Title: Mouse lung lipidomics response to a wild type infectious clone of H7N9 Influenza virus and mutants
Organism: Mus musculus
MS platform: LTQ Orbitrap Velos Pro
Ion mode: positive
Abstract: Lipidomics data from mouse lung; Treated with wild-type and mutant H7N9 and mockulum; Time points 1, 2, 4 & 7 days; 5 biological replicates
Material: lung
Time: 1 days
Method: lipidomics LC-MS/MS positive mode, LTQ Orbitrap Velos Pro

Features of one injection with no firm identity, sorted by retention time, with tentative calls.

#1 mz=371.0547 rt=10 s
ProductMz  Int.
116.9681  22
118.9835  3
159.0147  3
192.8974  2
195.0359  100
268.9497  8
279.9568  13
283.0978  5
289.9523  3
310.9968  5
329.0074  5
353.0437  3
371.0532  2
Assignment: Reads as metal adduct ion.

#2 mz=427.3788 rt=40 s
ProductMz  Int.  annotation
100.8558  3
101.0599  51  C5H9O2+
111.0443  100  C6H7O2+
129.0548  63  C6H9O3+
147.0655  8  C6H11O4+
180.0840  3
209.1162  3
214.9869  4
216.7553  3
252.7663  3
278.2097  4
333.3533  4
366.8413  7
Assignment: Ion C26H51O4+, likely [M+H]+ of C26H50O4; structure open. Class: Fatty Acyls.
Structure candidates for C26H50O4 [M+H]+, most likely first: bis(8-methylnonyl) hexanedioate, CC(C)CCCCCCCOC(=O)CCCCC(=O)OCCCCCCCC(C)C (21%); didecyl hexanedioate, CCCCCCCCCCOC(=O)CCCCC(=O)OCCCCCCCCCC (8%); bis(5-methyl-2-propan-2-ylhexyl) hexanedioate, CC(C)CCC(COC(=O)CCCCC(=O)OCC(CCC(C)C)C(C)C)C(C)C (3%); none of these (68%)

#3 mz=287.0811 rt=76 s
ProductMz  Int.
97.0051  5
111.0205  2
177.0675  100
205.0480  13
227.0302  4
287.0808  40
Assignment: Ranked ion formulas (unconfirmed): C9H21O6P2+ 0.40.

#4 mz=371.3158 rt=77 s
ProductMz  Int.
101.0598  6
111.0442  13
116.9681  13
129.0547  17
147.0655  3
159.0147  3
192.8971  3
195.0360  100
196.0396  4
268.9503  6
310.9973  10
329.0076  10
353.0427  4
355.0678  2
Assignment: Ion formula C22H43O4+; adduct and structure open. Some main peaks are unassigned, so the spectrum may be mixed.

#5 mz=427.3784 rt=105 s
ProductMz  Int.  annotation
101.0597  55  C5H9O2+
111.0441  100  C6H7O2+
126.8292  3
129.0545  69  C6H9O3+
147.0647  6  C6H11O4+
234.7831  4
259.1965  4
269.2108  7  C16H29O3+ (loss of C10H22O)
301.3357  3
320.2862  4
349.7386  4
380.0205  3
424.8914  4
Assignment: Ion C26H51O4+, likely [M+H]+ of C26H50O4; structure open. Class: Fatty Acyls.
Structure candidates for C26H50O4 [M+H]+, most likely first: bis(8-methylnonyl) hexanedioate, CC(C)CCCCCCCOC(=O)CCCCC(=O)OCCCCCCCC(C)C (21%); didecyl hexanedioate, CCCCCCCCCCOC(=O)CCCCC(=O)OCCCCCCCCCC (8%); bis(5-methyl-2-propan-2-ylhexyl) hexanedioate, CC(C)CCC(COC(=O)CCCCC(=O)OCC(CCC(C)C)C(C)C)C(C)C (3%); none of these (68%)

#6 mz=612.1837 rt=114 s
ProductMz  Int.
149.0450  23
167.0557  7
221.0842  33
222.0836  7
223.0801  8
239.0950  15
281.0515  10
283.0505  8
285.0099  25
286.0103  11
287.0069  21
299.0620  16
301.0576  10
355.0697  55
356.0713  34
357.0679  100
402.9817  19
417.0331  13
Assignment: Reads as siloxane background ion. This scan alone may not settle the call.

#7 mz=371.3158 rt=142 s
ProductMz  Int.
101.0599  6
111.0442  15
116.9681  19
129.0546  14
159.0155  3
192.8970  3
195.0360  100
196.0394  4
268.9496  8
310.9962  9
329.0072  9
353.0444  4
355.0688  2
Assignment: Ion formula C22H43O4+; adduct and structure open. Some main peaks are unassigned, so the spectrum may be mixed.

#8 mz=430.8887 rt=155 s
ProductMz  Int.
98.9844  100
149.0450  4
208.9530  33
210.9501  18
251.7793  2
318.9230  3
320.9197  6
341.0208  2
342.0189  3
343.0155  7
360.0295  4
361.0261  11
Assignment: Reads as inorganic or metal-containing ion.

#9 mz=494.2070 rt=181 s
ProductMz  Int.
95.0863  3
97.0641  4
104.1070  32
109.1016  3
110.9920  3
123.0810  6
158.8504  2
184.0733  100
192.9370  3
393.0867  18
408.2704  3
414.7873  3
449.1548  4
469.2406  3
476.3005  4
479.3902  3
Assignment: Fragments with one fitting formula: 123.0810 C8H11O+, 104.1070 C5H14NO+. Possible markers: 104.1070 (choline). Ranked ion formulas (unconfirmed): C30H28N3O4+ 0.11.

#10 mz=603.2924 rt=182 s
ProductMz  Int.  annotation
95.0858  28  C7H11+
98.9843  21  H4O4P+
107.0858  9  C8H11+
109.1013  16  C8H13+
119.0857  16  C9H11+
121.1013  17  C9H13+
133.1014  17  C10H13+
135.1171  9  C10H15+
147.1170  11  C11H15+
155.0105  81  C3H8O5P+
175.1483  15  C13H19+
185.1327  11  C14H17+
189.1641  22  C14H21+
203.1792  21  C15H23+
259.2422  11  C19H31+
269.2265  59  C20H29+
287.2372  100  C20H31O+
361.2743  14  C23H37O3+
Assignment: Tentative composition C29H48O11P+.

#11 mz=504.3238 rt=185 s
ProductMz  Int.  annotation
319.1102  6  C17H20O4P+ (loss of C12H27N)
375.1727  100  C21H28O4P+ (loss of C8H19N)
431.2354  64  C25H36O4P+ (loss of C4H11N)
487.2978  17  C29H44O4P+ (loss of NH3)
Assignment: Tentative composition C29H47NO4P+.
Structure candidates for C29H43O4P [M+NH4]+, most likely first: CC(C)(C)c1cc2c(c(C(C)(C)C)c1)OP(=O)(O)Oc1c(cc(C(C)(C)C)cc1C(C)(C)C)C2 (29%); none of these (71%)

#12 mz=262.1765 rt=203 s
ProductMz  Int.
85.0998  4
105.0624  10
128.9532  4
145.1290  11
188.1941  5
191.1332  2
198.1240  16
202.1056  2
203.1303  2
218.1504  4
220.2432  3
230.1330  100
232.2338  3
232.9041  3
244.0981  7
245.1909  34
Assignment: Tentative composition C11H24N3O4+. This scan alone may not settle the call. Some main peaks are unassigned, so the spectrum may be mixed.

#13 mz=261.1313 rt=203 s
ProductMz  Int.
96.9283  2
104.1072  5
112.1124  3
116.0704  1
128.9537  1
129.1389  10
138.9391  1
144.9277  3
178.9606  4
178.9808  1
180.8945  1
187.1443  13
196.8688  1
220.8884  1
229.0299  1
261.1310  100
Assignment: Tentative composition C10H22NaO6+. Another ion of the same compound would help confirm this.

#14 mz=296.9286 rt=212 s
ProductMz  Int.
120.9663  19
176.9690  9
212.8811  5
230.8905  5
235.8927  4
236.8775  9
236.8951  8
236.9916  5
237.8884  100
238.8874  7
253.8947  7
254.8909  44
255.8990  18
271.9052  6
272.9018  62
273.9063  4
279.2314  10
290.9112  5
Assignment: Reads as inorganic or metal-containing ion.

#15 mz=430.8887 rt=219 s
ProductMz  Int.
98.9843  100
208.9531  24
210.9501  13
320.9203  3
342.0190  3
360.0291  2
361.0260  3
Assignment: Reads as inorganic or metal-containing ion.

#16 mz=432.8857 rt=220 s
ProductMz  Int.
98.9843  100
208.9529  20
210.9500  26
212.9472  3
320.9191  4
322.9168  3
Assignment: Reads as inorganic or metal-containing ion.

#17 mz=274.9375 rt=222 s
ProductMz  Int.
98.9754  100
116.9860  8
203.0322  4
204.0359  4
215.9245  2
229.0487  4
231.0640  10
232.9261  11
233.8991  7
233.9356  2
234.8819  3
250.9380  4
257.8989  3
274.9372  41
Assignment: Reads as inorganic or metal-containing ion.

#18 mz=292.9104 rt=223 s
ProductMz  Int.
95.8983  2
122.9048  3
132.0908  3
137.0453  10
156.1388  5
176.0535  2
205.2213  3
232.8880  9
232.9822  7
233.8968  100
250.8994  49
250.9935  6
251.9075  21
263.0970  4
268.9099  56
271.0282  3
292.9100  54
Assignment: Reads as inorganic or metal-containing ion.

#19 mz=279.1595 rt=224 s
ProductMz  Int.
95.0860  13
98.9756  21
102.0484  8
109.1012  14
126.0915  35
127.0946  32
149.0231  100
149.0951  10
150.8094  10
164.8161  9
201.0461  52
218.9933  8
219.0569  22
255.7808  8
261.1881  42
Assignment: Tentative composition C16H23O4+.

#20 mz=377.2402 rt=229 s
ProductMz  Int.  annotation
102.0553  1
113.0600  1
116.0709  30  C5H10NO2+
155.1181  10  C8H15N2O+
185.0923  3  C8H13N2O3+ (loss of C8H20N2O3)
187.1444  22  C9H19N2O2+ (loss of C7H14N2O4)
203.1036  1
213.1235  1  C10H17N2O3+ (loss of C6H16N2O3)
237.1713  2
243.0889  1
245.1500  6  C11H21N2O4+ (loss of C5H12N2O2)
281.1612  10  C13H21N4O3+ (loss of C3H12O3)
313.1878  12  C14H25N4O4+ (loss of C2H8O2)
328.1884  1
345.2141  16  C15H29N4O5+ (loss of CH4O)
360.2137  6  C16H30N3O6+ (loss of NH3)
377.2402  100  C16H33N4O6+ precursor
Assignment: [M+H]+ of C16H32N4O6; best candidate, uncertain: COC(=O)NCCCNCCCCN(CCCNC(=O)OC)C(=O)OC.
Structure candidates for C16H32N4O6 [M+H]+, most likely first: COC(=O)NCCCNCCCCN(CCCNC(=O)OC)C(=O)OC (70%); none of these (30%)

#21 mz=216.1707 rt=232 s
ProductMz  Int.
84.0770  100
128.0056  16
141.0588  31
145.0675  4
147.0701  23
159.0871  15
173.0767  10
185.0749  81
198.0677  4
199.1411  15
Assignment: Ion formula C10H22N3O2+; adduct and structure open. This scan alone may not settle the call. Some main peaks are unassigned, so the spectrum may be mixed.

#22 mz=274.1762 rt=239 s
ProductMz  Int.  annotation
116.0708  19  C5H10NO2+ (loss of C7H14N2O2)
128.0708  52  C6H10NO2+ (loss of C6H14N2O2)
130.0863  14  C6H12NO2+ (loss of C6H12N2O2)
147.1129  3
173.1285  100  C8H17N2O2+ (loss of C4H7NO2)
185.1285  9  C9H17N2O2+ (loss of C3H7NO2)
199.1442  3
203.0324  2
242.1501  7  C11H20N3O3+ (loss of CH4O)
274.1763  92  C12H24N3O4+ precursor
Assignment: Tentative composition C12H24N3O4+.

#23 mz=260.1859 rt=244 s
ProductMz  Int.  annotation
163.0165  2
201.1119  20  C10H17O4+ (loss of C3H9N)
228.1353  4
235.8983  3
236.8802  2
254.8921  2
260.1849  100  C13H26NO4+ precursor
Assignment: Tentative composition C13H26NO4+.

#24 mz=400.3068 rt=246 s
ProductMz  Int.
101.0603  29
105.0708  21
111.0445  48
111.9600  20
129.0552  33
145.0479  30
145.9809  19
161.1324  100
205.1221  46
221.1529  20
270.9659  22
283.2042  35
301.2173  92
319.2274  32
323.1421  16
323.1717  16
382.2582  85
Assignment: Fragments with one fitting formula: 161.1324 C12H17+, 129.0552 C6H9O3+, 111.0445 C6H7O2+, 105.0708 C8H9+, 101.0603 C5H9O2+.

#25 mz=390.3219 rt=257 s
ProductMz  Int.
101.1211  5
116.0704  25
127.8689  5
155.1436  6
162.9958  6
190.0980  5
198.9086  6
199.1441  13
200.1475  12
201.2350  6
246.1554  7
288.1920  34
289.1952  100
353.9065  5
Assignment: Fragments with one fitting formula: 155.1436 C10H19O+, 116.0704 C5H10NO2+.
